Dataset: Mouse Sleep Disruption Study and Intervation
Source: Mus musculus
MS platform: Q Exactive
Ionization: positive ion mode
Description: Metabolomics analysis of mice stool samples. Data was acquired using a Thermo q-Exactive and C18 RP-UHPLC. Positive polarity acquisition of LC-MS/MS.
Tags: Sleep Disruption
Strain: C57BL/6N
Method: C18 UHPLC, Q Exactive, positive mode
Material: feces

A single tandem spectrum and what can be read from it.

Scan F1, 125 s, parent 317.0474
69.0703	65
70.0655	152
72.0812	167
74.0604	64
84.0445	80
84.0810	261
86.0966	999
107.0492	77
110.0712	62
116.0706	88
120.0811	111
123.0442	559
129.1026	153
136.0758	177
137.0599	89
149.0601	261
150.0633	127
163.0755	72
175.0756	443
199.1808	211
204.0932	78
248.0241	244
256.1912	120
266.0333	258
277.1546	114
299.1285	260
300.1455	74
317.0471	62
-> Low-mass fragments fit 116.0706 C5H10NO2+, 86.0966 C5H12N+, 84.0810 C5H10N+, 84.0445 C4H6NO+, 74.0604 C3H8NO+, 72.0812 C4H10N+, 70.0655 C4H8N+, 69.0703 C5H9+.
